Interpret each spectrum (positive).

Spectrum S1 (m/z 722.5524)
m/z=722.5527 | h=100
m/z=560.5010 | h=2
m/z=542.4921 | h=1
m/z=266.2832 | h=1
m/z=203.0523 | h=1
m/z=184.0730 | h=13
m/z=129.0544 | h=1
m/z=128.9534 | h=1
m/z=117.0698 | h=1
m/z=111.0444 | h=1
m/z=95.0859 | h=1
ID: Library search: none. Formula candidates: C40H77NNaO8+ (score 0.10, explains 93%). Precursor loses C6H10O5 to 560.5010. Low-mass fragments fit 117.0698 C9H9+, 111.0444 C6H7O2+. It comes off at 41.8 min.

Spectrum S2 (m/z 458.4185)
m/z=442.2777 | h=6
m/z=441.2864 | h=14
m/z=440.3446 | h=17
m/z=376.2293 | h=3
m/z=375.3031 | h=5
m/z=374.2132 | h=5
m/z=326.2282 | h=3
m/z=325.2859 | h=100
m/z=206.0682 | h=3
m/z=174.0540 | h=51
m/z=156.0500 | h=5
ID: Ion formula C27H56NO4+; adduct and structure open. A better scan would help confirm this. Some main peaks are unassigned, so the spectrum may be mixed. It comes off at 40.3 min.

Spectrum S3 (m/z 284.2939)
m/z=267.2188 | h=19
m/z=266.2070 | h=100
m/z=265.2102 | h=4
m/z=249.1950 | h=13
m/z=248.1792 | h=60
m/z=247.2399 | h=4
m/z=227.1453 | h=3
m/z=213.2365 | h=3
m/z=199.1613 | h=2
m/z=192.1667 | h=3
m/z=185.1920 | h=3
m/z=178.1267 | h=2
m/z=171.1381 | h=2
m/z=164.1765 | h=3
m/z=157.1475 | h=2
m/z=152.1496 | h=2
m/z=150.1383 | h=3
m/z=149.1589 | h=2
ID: Ion formula probably C18H38NO+. A better scan would help confirm this. Some main peaks are unassigned, so the spectrum may be mixed. It comes off at 40.2 min.

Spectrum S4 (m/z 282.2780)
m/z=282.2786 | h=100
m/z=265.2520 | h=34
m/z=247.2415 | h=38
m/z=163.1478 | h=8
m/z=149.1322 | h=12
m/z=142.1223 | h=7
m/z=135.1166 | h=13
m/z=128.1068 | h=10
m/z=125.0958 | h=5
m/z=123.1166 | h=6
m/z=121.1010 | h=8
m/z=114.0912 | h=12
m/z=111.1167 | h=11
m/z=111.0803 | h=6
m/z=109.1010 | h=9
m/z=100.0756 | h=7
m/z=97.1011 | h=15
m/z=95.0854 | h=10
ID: A weak lead: FA 18:1 amide, C18H35NO, [M+H]+. Confidence 0.53. It comes off at 40.6 min.
Fragment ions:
95.0854: C7H11+
97.1011: C7H13+
100.0756: C5H10NO+
109.1010: C8H13+
111.0803: C7H11O+
111.1167: C8H15+
114.0912: C6H12NO+
121.1010: C9H13+
123.1166: C9H15+
125.0958: C8H13O+
128.1068: C7H14NO+
135.1166: C10H15+
142.1223: C8H16NO+
149.1322: C11H17+
247.2415: C18H31+ (H2O + NH3 lost)
265.2520: C18H33O+ (NH3 lost)
282.2786: C18H36NO+ precursor

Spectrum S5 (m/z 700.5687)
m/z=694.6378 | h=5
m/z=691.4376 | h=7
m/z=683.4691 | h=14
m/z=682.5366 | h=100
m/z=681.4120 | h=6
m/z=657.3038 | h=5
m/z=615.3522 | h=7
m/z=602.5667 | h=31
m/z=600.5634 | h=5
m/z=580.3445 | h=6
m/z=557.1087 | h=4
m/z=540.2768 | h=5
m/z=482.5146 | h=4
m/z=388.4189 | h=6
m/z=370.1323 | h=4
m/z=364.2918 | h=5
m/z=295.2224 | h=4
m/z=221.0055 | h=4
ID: Ion formula probably C40H78NO8+. A better scan would help confirm this. Confidence 0.85. It comes off at 41.4 min.
Fragment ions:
682.5366: C40H74O8+•

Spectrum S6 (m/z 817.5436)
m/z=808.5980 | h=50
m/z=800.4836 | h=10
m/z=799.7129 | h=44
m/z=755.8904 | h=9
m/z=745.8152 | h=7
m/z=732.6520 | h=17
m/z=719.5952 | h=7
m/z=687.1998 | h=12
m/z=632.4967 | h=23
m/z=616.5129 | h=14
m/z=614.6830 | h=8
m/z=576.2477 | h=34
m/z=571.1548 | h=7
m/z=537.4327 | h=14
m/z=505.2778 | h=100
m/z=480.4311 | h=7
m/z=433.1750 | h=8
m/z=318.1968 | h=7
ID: Ion formula probably C48H73N4O7+. Another ion of the same compound would help confirm this. It comes off at 40.4 min.

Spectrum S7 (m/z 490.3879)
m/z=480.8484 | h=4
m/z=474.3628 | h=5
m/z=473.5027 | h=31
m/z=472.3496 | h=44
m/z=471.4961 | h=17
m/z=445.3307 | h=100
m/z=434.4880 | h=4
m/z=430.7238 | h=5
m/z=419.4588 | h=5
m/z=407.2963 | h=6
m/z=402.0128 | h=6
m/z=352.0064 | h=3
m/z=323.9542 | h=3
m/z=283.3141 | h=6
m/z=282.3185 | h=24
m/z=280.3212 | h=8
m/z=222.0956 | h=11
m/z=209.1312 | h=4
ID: Ion formula probably C30H52NO4+. It comes off at 41.9 min.

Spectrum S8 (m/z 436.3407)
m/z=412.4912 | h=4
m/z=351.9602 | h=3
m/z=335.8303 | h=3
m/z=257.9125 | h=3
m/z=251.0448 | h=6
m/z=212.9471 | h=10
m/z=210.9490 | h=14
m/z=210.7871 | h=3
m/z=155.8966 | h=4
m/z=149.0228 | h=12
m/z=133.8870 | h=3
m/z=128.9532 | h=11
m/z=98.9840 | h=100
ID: Ion formula probably C26H46NO4+. Some main peaks are unassigned, so the spectrum may be mixed. It comes off at 42.0 min.

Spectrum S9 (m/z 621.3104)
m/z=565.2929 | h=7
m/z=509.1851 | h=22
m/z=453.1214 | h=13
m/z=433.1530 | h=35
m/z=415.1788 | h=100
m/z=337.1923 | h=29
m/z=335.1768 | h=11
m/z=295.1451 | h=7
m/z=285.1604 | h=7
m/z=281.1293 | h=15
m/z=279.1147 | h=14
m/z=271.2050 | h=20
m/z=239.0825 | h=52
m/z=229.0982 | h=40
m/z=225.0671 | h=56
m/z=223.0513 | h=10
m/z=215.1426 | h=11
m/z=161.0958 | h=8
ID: Ion formula probably C33H51O7P2+. Confidence 0.52. It comes off at 41.8 min.
Fragment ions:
161.0958: C11H13O+
215.1426: C15H19O+
223.0513: C11H12O3P+
225.0671: C11H14O3P+
229.0982: C11H18O3P+
239.0825: C12H16O3P+
271.2050: C19H27O+
279.1147: C15H20O3P+
281.1293: C15H22O3P+
285.1604: C15H26O3P+
295.1451: C16H24O3P+
335.1768: C19H28O3P+
337.1923: C19H30O3P+
415.1788: C20H33O5P2+
433.1530: C19H31O7P2+
453.1214: C21H27O7P2+
509.1851: C25H35O7P2+

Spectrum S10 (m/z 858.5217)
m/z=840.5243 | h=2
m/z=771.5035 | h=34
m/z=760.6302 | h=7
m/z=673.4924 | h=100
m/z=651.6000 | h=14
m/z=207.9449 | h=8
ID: Ion C46H78NNaO10P+, likely [M+Na]+ of C46H78NO10P; structure open. Class: Glycerophospholipids. A better scan would help confirm this. Confidence 0.91. It comes off at 41.5 min.

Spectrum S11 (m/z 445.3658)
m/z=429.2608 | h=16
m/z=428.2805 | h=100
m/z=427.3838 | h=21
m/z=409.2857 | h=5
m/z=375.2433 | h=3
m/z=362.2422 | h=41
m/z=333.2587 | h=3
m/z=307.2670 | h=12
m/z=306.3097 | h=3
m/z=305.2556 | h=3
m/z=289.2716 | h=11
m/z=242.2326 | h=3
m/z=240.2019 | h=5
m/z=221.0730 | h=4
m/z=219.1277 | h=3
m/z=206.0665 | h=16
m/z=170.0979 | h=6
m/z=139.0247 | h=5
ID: Ion formula probably C29H49O3+. A better scan would help confirm this. Some main peaks are unassigned, so the spectrum may be mixed. It comes off at 40.2 min.

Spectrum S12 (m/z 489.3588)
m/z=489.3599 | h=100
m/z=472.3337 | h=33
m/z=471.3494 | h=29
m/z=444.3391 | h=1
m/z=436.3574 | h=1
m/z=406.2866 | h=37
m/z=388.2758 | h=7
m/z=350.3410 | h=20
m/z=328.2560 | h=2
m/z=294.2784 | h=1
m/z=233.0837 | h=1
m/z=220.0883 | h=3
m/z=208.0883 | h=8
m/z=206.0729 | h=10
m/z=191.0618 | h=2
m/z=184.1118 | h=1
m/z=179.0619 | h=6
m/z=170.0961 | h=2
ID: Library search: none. Formula candidates: C25H47F2N4O3+ (score 0.24, explains 100%); C30H50ClN2O+ (score 0.23, explains 95%). Precursor loses NH3 to 472.3337, H2O to 471.3494. It comes off at 40.7 min.

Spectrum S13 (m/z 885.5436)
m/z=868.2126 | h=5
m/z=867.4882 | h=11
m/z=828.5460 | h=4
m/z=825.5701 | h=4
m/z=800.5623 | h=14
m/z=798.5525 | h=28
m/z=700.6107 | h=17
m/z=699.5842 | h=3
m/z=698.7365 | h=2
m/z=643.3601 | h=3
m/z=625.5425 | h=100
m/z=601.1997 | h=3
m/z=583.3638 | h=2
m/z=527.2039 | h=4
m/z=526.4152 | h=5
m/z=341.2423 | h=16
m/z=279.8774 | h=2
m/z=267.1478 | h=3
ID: Ion formula C47H82O13P+; adduct and structure open. A better scan would help confirm this. It comes off at 41.0 min.

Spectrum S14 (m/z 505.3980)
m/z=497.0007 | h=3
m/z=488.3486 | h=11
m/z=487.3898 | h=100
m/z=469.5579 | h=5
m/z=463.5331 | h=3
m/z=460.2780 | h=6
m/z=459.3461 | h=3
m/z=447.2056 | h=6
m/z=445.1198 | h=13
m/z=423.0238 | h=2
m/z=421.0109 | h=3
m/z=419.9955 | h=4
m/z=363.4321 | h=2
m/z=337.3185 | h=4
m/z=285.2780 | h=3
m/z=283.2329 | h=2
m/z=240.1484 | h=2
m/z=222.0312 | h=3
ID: Ion formula probably C30H53N2O4+. Confidence 0.80. It comes off at 41.8 min.
Fragment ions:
487.3898: C30H51N2O3+ (H2O lost)

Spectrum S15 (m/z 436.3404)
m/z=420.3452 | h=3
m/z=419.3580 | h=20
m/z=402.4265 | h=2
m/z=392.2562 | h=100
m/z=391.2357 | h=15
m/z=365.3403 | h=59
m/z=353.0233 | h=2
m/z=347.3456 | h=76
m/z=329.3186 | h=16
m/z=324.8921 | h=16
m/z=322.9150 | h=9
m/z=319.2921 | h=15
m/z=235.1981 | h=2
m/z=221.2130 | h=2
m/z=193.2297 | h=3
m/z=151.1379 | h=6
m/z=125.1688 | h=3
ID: Ion formula probably C26H46NO4+. Some main peaks are unassigned, so the spectrum may be mixed. It comes off at 40.2 min.

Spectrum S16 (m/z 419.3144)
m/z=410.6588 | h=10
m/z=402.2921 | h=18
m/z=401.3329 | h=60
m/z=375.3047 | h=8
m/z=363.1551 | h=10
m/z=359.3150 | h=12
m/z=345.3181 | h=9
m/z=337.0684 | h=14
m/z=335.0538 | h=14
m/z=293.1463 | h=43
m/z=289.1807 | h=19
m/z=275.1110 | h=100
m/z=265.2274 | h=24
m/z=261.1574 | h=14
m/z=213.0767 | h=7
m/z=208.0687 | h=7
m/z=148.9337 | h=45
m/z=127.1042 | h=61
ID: Ion formula C26H43O4+; adduct and structure open. A better scan would help confirm this. Some main peaks are unassigned, so the spectrum may be mixed. It comes off at 41.1 min.

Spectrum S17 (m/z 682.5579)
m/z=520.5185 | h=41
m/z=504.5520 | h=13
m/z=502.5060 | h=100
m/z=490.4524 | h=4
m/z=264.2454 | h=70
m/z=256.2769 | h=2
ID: Ion formula probably C40H76NO7+. Confidence 0.50. It comes off at 41.3 min.
Fragment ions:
504.5520: C35H70N+

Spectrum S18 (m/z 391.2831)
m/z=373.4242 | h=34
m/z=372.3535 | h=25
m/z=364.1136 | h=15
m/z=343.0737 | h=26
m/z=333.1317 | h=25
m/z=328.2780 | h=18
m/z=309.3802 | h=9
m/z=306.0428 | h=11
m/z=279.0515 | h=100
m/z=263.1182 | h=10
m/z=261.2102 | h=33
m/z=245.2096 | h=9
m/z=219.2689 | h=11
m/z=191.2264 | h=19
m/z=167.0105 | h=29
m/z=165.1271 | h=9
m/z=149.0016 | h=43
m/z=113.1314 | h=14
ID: Ion formula probably C24H39O4+. A better scan would help confirm this. Some main peaks are unassigned, so the spectrum may be mixed. It comes off at 41.1 min.

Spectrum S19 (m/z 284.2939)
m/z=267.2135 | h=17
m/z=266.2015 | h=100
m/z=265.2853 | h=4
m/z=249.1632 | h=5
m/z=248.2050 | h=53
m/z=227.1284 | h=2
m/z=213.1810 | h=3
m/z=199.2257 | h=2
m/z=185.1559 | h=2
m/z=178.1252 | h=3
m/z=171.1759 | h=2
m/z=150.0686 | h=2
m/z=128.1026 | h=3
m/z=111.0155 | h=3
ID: Ion formula probably C18H38NO+. A better scan would help confirm this. Some main peaks are unassigned, so the spectrum may be mixed. It comes off at 41.3 min.

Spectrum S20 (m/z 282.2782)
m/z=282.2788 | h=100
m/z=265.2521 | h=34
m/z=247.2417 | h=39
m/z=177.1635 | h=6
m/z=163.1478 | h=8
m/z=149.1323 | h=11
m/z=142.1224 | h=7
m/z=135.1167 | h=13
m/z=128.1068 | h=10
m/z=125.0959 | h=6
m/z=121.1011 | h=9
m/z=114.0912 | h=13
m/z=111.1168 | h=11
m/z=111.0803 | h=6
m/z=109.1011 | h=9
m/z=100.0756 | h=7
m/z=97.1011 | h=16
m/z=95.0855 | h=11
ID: A weak lead: FA 18:1 amide, C18H35NO, [M+H]+. Confidence 0.50. It comes off at 41.7 min.
Fragment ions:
95.0855: C7H11+
97.1011: C7H13+
100.0756: C5H10NO+
109.1011: C8H13+
111.0803: C7H11O+
111.1168: C8H15+
114.0912: C6H12NO+
121.1011: C9H13+
125.0959: C8H13O+
128.1068: C7H14NO+
135.1167: C10H15+
142.1224: C8H16NO+
149.1323: C11H17+
247.2417: C18H31+ (H2O + NH3 lost)
265.2521: C18H33O+ (NH3 lost)
282.2788: C18H36NO+ precursor

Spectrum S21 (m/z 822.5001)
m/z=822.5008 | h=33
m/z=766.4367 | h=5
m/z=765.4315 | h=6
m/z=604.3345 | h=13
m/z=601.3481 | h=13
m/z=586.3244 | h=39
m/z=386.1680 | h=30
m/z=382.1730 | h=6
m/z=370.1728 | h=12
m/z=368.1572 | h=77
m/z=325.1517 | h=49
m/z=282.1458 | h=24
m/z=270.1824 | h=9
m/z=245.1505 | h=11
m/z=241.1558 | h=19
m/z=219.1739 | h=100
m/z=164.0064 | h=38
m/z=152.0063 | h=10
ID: Ion C48H69N3NaO7+, likely [M+Na]+ of C48H69N3O7; structure open. Confidence 0.88. It comes off at 40.4 min.
Structure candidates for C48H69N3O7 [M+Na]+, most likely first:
7% CC(C)(C)c1cc(Cn2c(=O)n(Cc3cc(C(C)(C)C)c(O)c(C(C)(C)C)c3)c(=O)n(Cc3cc(C(C)(C)C)c(O)c(C(C)(C)CO)c3)c2=O)cc(C(C)(C)C)c1O (in silico)
4% CC(C)(C)c1cc(Cn2c(=O)n(Cc3cc(C(C)(C)C)c(O)c(C(C)(C)C)c3)c(=O)n(C(O)c3cc(C(C)(C)C)c(O)c(C(C)(C)C)c3)c2=O)cc(C(C)(C)C)c1O (in silico)
4% CC(C)(C)c1cc(Cn2c(=O)n(Cc3cc(C(C)(C)C)c(O)c(C(C)(C)C)c3)c(=O)n(Cc3cc(C(C)(C)C)c(O)c(C(C)(C)C)c3O)c2=O)cc(C(C)(C)C)c1O (in silico)
85% other
Fragment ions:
152.0063: C3H3N3NaO3+
164.0064: C4H3N3NaO3+
219.1739: C15H23O+
241.1558: C15H22NaO+
245.1505: C14H22NaO2+
270.1824: C16H25NNaO+
325.1517: C17H22N2NaO3+
368.1572: C18H23N3NaO4+
370.1728: C18H25N3NaO4+
382.1730: C19H25N3NaO4+
386.1680: C18H25N3NaO5+
601.3481: C36H50NaO6+
766.4367: C44H61N3NaO7+ (C4H8 lost)
822.5008: C48H69N3NaO7+ precursor

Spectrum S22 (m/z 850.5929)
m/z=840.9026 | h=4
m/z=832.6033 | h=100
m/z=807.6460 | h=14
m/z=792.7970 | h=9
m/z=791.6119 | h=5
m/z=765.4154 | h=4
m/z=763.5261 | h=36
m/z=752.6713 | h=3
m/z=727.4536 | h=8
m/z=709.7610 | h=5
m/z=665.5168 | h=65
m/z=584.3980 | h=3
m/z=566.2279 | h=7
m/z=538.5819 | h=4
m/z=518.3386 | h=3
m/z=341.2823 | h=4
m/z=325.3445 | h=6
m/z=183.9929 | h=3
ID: Ion formula probably C48H85NO9P+. A better scan would help confirm this. It comes off at 41.0 min.

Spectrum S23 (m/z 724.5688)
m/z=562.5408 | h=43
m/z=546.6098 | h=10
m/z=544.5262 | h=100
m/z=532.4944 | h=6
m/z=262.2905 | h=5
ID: Ion formula C42H78NO8+; adduct and structure open. A better scan would help confirm this. It comes off at 41.3 min.

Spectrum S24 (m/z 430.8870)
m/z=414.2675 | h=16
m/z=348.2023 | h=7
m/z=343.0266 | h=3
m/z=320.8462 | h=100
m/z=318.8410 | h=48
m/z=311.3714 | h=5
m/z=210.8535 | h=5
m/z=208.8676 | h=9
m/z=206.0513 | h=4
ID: Likely inorganic or metal-containing ion. A better scan would help confirm this. Confidence 0.77. It comes off at 41.9 min.

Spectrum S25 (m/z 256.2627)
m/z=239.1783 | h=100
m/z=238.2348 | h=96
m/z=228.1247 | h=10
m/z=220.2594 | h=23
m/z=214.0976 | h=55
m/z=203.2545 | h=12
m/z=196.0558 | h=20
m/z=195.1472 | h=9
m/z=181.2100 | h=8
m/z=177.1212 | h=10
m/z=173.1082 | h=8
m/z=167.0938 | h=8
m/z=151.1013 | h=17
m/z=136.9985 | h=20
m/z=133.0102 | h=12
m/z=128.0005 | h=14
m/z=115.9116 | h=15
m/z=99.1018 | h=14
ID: Ion formula probably C16H34NO+. It comes off at 42.1 min.

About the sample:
Sample origin: Mus musculus
Mass spectrometer: LTQ Orbitrap Velos
Run details: method: LC-MS/MS lipidomics, positive mode, C18 150 mm; material: brain cortex; strain: C57BL/6J; treatment: wild-type West Nile virus; time: 4 days; extract: MPLEx chloroform/methanol, lipid phase
Study: Mouse cortex lipidome response to West Nile Virus
